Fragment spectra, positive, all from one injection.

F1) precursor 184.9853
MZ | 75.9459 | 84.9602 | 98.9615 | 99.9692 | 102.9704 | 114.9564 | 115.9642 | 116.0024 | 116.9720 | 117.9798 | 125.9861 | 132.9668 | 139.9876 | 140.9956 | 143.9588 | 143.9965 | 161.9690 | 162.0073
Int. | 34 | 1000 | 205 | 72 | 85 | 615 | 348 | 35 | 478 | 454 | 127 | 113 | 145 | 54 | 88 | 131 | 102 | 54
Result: Reads as inorganic or metal-containing ion. RT = 301 s

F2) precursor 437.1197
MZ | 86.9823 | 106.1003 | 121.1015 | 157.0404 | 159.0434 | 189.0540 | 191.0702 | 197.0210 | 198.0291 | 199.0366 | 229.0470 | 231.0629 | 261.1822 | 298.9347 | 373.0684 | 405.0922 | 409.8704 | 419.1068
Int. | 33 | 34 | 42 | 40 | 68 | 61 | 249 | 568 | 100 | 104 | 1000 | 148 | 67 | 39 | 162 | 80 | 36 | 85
assignment | - | - | C9H13+ | - | C10H7O2+ | C11H9O3+ | C11H11O3+ | C10H6NaO3+ | C10H7NaO3+• | C10H8NaO3+ | C11H10NaO4+ | C11H12NaO4+ | - | - | - | - | - | -
Result: Ion C22H22NaO8+, likely [M+Na]+ of C22H22O8; structure open. RT = 303 s

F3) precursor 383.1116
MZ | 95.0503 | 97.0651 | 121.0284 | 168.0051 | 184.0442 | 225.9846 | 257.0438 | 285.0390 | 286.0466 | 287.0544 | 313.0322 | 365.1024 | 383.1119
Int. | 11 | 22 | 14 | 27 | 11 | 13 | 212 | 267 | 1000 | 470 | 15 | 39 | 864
assignment | - | - | - | - | - | - | C14H9O5+ | C15H9O6+ loss of C6H10O | C15H10O6+• | C15H11O6+ loss of C6H8O | - | - | C21H19O7+ precursor
Result: Ion C21H19O7+, likely [M+H]+ of C21H18O7; structure open. RT = 304 s

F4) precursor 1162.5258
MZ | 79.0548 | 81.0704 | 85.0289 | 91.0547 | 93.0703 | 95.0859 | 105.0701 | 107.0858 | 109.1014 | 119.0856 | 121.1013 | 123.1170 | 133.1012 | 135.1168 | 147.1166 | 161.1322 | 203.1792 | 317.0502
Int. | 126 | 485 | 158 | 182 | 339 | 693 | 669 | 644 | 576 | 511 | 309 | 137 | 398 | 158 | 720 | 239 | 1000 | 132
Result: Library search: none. Formula: undetermined. Low-mass fragments fit 161.1322 C12H17+, 147.1166 C11H15+, 135.1168 C10H15+, 133.1012 C10H13+, 123.1170 C9H15+, 121.1013 C9H13+, 119.0856 C9H11+, 109.1014 C8H13+, 107.0858 C8H11+, 105.0701 C8H9+, 95.0859 C7H11+, 93.0703 C7H9+, 91.0547 C7H7+, 85.0289 C4H5O2+, 81.0704 C6H9+, 79.0548 C6H7+. RT = 307 s

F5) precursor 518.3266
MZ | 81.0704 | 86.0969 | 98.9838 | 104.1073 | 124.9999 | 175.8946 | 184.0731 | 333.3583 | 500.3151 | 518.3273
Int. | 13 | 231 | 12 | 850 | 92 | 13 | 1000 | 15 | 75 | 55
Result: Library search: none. Candidate ion formulas, none certain: C33H44NO4+ 0.82. Assuming C33H44NO4+: fragments: 500.3151 C33H42NO3+, 104.1073 C5H14NO+, 86.0969 C5H12N+. RT = 314 s

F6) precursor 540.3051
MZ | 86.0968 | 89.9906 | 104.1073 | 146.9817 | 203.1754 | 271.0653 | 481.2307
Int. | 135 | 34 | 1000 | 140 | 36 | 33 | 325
assignment | C5H12N+ | - | C5H14NO+ | C2H5NaO4P+ | - | - | -
Result: Ion C26H48NNaO7P+, likely [M+Na]+ of C26H48NO7P; structure open. RT = 314 s

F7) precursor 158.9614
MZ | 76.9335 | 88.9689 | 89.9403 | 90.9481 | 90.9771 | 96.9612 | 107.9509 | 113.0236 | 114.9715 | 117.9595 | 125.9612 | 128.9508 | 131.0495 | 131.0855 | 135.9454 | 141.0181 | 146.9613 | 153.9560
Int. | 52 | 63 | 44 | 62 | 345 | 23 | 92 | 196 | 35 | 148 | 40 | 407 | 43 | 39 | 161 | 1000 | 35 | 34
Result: Reads as inorganic or metal-containing ion. RT = 315 s

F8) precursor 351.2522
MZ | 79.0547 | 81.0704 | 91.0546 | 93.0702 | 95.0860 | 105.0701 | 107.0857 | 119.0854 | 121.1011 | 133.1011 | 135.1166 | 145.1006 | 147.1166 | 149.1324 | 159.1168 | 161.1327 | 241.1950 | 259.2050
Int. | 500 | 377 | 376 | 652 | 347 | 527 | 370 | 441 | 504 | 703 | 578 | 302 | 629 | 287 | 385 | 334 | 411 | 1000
assignment | C6H7+ | C6H9+ | C7H7+ | C7H9+ | C7H11+ | C8H9+ | C8H11+ | C9H11+ | C9H13+ | C10H13+ | C10H15+ | C11H13+ | C11H15+ | C11H17+ | C12H15+ | C12H17+ | C18H25+ | C18H27O+ loss of C3H8O3
Result: Ion C21H35O4+, likely [M+H]+ of C21H34O4; structure open. RT = 316 s

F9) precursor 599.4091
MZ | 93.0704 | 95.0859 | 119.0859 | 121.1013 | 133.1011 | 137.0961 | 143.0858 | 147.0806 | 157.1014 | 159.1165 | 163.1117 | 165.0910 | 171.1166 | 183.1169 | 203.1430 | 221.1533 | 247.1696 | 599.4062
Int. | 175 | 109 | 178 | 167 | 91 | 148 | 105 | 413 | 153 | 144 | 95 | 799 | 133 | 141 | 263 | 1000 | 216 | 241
assignment | C7H9+ | C7H11+ | C9H11+ | C9H13+ | C10H13+ | C9H13O+ | C11H11+ | C10H11O+ | C12H13+ | C12H15+ | C11H15O+ | C10H13O2+ | C13H15+ | C14H15+ | C14H19O+ | C14H21O2+ | C16H23O2+ | C40H55O4+ precursor
Result: Ion formula probably C40H55O4+. RT = 317 s

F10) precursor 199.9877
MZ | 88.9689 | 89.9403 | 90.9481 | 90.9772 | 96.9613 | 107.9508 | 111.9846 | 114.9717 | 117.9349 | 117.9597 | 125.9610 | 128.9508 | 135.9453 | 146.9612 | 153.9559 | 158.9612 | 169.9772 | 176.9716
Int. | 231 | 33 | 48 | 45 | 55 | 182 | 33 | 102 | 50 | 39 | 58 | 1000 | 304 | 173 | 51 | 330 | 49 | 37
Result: Reads as inorganic or metal-containing ion. RT = 318 s

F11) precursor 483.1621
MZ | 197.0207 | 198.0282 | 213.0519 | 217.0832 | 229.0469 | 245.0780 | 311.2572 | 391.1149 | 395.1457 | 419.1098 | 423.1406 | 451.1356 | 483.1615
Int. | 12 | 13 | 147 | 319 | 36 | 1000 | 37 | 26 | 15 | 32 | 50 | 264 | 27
assignment | - | - | C11H10NaO3+ | C11H14NaO3+ | - | C12H14NaO4+ | - | - | - | - | C22H24NaO7+ loss of C2H4O2 | C23H24NaO8+ loss of CH4O | C24H28NaO9+ precursor
Result: Ion formula probably C24H28NaO9+. RT = 321 s.
Possible structures for C24H28O9 [M+Na]+ (probability): 0.36 COC(=O)C=CC1=CC2C(=O)C(OC)(OC)C1C(C(=O)OC)C2c1ccc(OC)c(OC)c1; 0.64 not listed

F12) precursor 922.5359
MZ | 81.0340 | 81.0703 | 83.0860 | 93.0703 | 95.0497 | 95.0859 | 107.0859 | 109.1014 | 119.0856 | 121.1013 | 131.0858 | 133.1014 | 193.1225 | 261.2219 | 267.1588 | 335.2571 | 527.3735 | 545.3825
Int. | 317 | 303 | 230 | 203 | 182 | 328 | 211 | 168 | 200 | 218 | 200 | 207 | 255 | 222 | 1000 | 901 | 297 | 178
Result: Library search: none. Formula: undetermined. Low-mass fragments fit 133.1014 C10H13+, 131.0858 C10H11+, 121.1013 C9H13+, 119.0856 C9H11+, 109.1014 C8H13+, 107.0859 C8H11+, 95.0859 C7H11+, 95.0497 C6H7O+, 93.0703 C7H9+, 83.0860 C6H11+, 81.0703 C6H9+, 81.0340 C5H5O+. RT = 322 s

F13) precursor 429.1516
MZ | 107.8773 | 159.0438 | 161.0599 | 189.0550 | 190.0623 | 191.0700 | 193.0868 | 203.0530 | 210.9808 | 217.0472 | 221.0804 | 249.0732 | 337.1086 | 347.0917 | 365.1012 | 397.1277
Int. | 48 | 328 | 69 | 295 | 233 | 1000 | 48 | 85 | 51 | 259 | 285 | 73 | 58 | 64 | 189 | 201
assignment | - | C10H7O2+ | C10H9O2+ | C11H9O3+ | C11H10O3+• | C11H11O3+ | C11H13O3+ | C6H12NaO6+ | - | C10H10NaO4+ | C12H13O4+ | C11H14NaO5+ | - | - | - | -
Result: Ion formula probably C21H26NaO8+. This ion alone may not settle the call. RT = 322 s

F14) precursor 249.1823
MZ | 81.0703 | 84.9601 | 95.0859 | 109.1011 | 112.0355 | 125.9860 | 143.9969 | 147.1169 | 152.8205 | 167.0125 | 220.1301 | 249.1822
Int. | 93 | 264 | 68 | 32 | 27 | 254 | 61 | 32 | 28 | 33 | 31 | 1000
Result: Ion formula C14H26NaO2+; adduct and structure open. This ion alone may not settle the call. RT = 328 s

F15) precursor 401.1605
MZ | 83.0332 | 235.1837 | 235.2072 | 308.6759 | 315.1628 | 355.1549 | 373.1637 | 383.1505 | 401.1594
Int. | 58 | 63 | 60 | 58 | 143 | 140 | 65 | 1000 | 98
assignment | - | - | - | - | C22H21NO+• | C22H19N4O+ loss of CH2O2 | - | C23H19N4O2+ loss of H2O | C23H21N4O3+ precursor
Result: Ion formula probably C23H21N4O3+. RT = 344 s

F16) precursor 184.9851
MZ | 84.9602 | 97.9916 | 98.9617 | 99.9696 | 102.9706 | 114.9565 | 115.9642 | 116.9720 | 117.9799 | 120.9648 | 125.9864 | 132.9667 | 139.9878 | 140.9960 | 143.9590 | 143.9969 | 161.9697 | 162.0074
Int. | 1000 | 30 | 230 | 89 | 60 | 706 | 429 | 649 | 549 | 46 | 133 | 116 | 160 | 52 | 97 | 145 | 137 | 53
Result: Reads as inorganic or metal-containing ion. RT = 348 s

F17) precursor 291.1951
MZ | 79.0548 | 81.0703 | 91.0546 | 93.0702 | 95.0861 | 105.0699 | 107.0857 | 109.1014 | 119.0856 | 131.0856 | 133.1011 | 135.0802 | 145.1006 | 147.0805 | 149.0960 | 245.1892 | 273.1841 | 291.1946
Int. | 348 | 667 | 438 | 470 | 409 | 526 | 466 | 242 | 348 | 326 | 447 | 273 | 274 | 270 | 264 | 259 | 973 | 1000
assignment | C6H7+ | C6H9+ | C7H7+ | C7H9+ | C7H11+ | C8H9+ | C8H11+ | C8H13+ | C9H11+ | C10H11+ | C10H13+ | C9H11O+ | C11H13+ | C10H11O+ | C10H13O+ | C17H25O+ loss of CH2O2 | - | C18H27O3+ precursor
Result: Ion formula C18H27O3+; adduct and structure open. RT = 353 s

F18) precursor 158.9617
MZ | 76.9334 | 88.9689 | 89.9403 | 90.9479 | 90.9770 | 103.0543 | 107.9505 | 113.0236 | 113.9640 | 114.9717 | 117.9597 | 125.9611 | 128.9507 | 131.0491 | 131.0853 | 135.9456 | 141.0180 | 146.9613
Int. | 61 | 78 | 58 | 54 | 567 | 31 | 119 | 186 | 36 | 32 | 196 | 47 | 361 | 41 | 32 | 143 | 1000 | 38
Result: Reads as inorganic or metal-containing ion. RT = 362 s

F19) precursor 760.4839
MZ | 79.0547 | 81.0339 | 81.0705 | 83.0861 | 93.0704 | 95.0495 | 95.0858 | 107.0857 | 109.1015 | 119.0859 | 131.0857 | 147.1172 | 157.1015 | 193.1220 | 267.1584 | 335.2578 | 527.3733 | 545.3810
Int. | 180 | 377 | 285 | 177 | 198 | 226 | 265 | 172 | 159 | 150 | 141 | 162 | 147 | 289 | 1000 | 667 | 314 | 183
assignment | C6H7+ | C5H5O+ | C6H9+ | C6H11+ | C7H9+ | C6H7O+ | C7H11+ | C8H11+ | C8H13+ | C9H11+ | C10H11+ | C11H15+ | C12H13+ | C12H17O2+ | C15H23O4+ | C21H35O3+ | - | -
Result: Ion formula probably C39H70NO13+. This ion alone may not settle the call. RT = 366 s

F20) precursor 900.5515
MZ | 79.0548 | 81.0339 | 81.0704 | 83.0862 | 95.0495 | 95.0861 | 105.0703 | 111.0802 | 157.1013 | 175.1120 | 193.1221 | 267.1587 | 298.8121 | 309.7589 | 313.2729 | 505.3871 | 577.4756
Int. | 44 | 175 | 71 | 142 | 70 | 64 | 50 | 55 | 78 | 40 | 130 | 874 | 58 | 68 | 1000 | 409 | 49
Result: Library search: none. Formula: undetermined. Low-mass fragments fit 157.1013 C12H13+, 111.0802 C7H11O+, 95.0861 C7H11+, 95.0495 C6H7O+, 81.0704 C6H9+, 81.0339 C5H5O+. RT = 367 s

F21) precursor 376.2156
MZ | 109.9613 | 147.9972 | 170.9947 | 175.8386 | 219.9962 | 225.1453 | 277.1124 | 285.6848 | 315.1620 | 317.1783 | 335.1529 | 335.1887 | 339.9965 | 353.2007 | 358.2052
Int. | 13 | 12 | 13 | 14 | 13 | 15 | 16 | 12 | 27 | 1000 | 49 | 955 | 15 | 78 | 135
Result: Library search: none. Candidate ion formulas, none certain: C18H34NO5S+ 0.18. Mass differences fit H2O to 358.2052. RT = 369 s

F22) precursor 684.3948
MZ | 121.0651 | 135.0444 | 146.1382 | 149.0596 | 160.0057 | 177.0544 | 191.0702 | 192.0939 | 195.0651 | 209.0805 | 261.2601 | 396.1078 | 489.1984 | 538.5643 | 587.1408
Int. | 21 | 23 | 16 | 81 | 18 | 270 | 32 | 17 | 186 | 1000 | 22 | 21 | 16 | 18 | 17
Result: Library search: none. Candidate ion formulas, none certain: C35H58NO12+ 0.76. Top candidate: [M+NH4]+ of C35H54O12. Assuming C35H58NO12+: main product ions: 209.0805 C11H13O4+, 195.0651 C10H11O4+, 177.0544 C10H9O3+, 149.0596 C9H9O2+. RT = 386 s

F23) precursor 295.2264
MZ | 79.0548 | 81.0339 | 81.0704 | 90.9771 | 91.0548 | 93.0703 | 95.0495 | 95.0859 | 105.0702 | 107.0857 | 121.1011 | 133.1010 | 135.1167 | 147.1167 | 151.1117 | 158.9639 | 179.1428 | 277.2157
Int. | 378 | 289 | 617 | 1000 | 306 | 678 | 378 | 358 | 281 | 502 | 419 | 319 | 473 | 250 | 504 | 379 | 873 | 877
assignment | C6H7+ | C5H5O+ | C6H9+ | - | C7H7+ | C7H9+ | C6H7O+ | C7H11+ | C8H9+ | C8H11+ | C9H13+ | C10H13+ | C10H15+ | C11H15+ | C10H15O+ | - | C12H19O+ | C18H29O2+ loss of H2O
Result: Ion formula C18H31O3+; adduct and structure open. RT = 389 s

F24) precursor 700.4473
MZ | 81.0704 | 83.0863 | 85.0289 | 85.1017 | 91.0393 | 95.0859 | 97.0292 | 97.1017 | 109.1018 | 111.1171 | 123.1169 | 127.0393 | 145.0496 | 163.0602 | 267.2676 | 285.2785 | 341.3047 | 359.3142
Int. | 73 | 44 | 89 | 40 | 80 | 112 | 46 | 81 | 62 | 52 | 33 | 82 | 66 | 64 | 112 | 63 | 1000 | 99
assignment | C6H9+ | C6H11+ | C4H5O2+ | C6H13+ | C3H7O3+ | C7H11+ | C5H5O2+ | C7H13+ | C8H13+ | C8H15+ | - | C6H7O3+ | C6H9O4+ | C6H11O5+ | C18H35O+ | C18H37O2+ | C21H41O3+ | -
Result: Ion formula probably C33H66NO14+. RT = 391 s

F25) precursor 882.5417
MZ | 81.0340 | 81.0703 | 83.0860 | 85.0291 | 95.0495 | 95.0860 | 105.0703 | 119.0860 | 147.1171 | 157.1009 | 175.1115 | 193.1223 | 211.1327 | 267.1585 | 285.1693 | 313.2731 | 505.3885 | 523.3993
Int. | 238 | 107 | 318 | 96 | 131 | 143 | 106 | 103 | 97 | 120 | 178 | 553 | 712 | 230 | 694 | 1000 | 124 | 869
assignment | C5H5O+ | C6H9+ | C6H11+ | C4H5O2+ | C6H7O+ | C7H11+ | C8H9+ | C9H11+ | C11H15+ | C12H13+ | C12H15O+ | C12H17O2+ | C12H19O3+ | C15H23O4+ | C15H25O5+ | C19H37O3+ | C31H53O5+ | C31H55O6+
Result: Ion C43H80NO17+, likely [M+NH4]+ of C43H76O17; structure open. RT = 401 s

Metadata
Species: Stachytarpheta cayennensis
MS platform: Q Exactive
Run details: method: C18 reverse phase, positive mode, Q Exactive; latitude and longitude as deposited: 21.59 N, 157.96 W; material: plant; extract: methanol-water (4:1)
Data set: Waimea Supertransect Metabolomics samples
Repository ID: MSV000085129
